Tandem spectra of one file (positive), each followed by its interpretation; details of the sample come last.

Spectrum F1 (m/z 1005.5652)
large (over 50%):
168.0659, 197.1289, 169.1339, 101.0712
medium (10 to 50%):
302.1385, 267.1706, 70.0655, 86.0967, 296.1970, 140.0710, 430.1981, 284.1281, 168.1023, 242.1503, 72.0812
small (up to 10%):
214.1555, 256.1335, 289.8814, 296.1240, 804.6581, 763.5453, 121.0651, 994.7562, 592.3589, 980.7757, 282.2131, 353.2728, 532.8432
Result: By mass alone: 169.1339 C9H17N2O+, 168.0659 C8H10NO3+, 101.0712 C4H9N2O+. Observed at 7.0 min.

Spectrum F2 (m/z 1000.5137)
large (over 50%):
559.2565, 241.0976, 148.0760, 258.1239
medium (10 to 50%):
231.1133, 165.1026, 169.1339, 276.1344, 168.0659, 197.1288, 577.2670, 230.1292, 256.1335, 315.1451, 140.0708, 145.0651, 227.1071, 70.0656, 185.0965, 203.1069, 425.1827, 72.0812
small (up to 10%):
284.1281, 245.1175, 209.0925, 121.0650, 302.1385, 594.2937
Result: By mass alone: 169.1339 C9H17N2O+, 168.0659 C8H10NO3+, 165.1026 C9H13N2O+. Observed at 6.6 min.

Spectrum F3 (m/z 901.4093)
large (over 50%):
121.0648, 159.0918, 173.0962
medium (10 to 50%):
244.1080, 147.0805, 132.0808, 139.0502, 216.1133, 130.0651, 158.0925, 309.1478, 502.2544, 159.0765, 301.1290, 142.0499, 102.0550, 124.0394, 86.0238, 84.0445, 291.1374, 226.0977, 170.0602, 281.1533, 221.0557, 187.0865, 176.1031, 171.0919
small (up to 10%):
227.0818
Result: Ion C45H57N8O12+, likely [M+H]+ of C45H56N8O12; structure open. Observed at 6.8 min.

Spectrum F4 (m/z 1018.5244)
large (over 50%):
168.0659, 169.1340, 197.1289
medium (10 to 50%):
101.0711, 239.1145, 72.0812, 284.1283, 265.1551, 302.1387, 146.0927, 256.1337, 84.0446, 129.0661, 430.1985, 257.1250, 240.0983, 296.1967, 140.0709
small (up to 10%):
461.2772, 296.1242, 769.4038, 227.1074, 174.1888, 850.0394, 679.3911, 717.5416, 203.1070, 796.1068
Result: By mass alone: 169.1340 C9H17N2O+, 168.0659 C8H10NO3+, 101.0711 C4H9N2O+. Observed at 6.9 min.

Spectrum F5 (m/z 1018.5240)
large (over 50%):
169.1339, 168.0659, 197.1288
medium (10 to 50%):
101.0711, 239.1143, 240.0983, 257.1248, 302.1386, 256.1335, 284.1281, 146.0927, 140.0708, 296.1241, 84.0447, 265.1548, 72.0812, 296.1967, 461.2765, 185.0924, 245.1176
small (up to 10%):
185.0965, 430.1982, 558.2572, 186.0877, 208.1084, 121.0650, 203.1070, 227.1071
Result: By mass alone: 169.1339 C9H17N2O+, 168.0659 C8H10NO3+, 101.0711 C4H9N2O+. Observed at 6.5 min.

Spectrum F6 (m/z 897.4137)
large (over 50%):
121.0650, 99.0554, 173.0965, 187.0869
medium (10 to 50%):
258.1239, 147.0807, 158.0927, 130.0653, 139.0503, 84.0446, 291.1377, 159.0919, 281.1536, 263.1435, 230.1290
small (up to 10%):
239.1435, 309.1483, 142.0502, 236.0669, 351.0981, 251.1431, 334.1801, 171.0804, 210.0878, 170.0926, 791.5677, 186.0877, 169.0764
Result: Ion formula probably C46H57N8O11+. Observed at 6.9 min.

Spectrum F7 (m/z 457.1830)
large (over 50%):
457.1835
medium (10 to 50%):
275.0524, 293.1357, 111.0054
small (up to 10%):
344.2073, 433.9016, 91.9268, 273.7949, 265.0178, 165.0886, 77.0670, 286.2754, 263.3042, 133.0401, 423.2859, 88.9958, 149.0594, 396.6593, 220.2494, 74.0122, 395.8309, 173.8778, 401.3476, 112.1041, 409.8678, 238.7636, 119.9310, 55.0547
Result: Ion formula probably C23H30NaO8+. Observed at 6.8 min.

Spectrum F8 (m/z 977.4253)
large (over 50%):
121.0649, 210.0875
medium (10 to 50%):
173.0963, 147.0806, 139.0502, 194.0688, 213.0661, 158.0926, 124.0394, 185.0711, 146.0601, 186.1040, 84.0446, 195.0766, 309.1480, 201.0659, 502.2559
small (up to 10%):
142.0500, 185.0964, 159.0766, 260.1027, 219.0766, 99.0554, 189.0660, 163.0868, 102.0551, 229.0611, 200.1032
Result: By mass alone: 139.0502 C6H7N2O2+, 124.0394 C6H6NO2+, 121.0649 C8H9O+. Observed at 6.6 min.

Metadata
Organism: Methylobacter tundripaludum
Acquired on: Q-Exactive
Preparation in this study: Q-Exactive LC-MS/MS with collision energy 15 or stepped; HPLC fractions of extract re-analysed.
Study design: Non-targeted MS/MS screening of natural products from the methanotroph Methylobacter tundripaludum. Wild type, a knockout mutant and 15N-labelled cultures were analysed, along with chromatographic fractions for structure elucidation.
Genotype: wild type
Study: Methylobacter Natural Product Discovery
Tags: Natural Products, Mass spectrometry, MS/MS, Discovery
